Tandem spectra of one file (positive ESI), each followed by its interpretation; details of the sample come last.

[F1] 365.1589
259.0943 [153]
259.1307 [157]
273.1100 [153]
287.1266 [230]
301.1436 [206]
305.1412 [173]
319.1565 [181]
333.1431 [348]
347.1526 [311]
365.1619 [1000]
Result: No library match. No confident formula. Retention 278 s.

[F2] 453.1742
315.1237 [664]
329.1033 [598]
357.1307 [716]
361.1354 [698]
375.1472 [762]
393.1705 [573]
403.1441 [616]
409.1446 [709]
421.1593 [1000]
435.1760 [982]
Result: Best ion formula, uncertain: C22H29O10+. This ion alone may not settle the call. Retention 278 s.

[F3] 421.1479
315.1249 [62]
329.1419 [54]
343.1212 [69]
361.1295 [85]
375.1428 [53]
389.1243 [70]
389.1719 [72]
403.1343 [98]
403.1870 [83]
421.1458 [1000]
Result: Ion formula C21H25O9+; adduct and structure open. This scan alone may not settle the call. Retention 282 s.

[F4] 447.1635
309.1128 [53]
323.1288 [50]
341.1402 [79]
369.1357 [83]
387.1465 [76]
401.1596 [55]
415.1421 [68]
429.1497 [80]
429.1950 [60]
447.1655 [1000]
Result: Best ion formula, uncertain: C23H27O9+. This ion alone may not settle the call. Retention 295 s.

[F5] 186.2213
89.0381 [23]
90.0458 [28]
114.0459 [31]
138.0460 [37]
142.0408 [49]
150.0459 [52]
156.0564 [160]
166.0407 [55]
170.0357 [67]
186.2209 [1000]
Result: Best ion formula, uncertain: C12H28N+. The call may need more than this one scan. Retention 298 s.

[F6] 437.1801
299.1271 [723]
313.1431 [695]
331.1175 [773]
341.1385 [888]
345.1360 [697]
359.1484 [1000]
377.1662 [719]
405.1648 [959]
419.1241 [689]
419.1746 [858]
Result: Best ion formula, uncertain: C22H29O9+. Retention 302 s.

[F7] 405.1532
285.1108 [87] (C17H17O4+ (loss of C4H8O4))
299.1265 [91] (C18H19O4+ (loss of C3H6O4))
327.1217 [102] (C19H19O5+ (loss of C2H6O3))
331.1185 [63]
345.1340 [101]
359.1484 [93] (C20H23O6+ (loss of CH2O2))
373.1315 [74]
387.1408 [109]
387.1837 [83]
405.1514 [1000] (C21H25O8+ precursor)
Result: Best ion formula, uncertain: C21H25O8+. Estimated probability 0.60. Retention 313 s.

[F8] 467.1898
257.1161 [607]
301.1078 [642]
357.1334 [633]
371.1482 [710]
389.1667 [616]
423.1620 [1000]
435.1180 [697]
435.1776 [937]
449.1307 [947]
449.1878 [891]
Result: Best ion formula, uncertain: C23H31O10+. Retention 314 s.

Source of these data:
Source given for the study: environmental samples
Mass spectrometer: Q Exactive
Study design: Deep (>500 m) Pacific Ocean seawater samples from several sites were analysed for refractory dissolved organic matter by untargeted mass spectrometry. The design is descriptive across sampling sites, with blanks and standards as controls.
Sample: material: deep seawater dissolved organic matter; setting: Station M, Pacific, deep water (>500 m)
Study: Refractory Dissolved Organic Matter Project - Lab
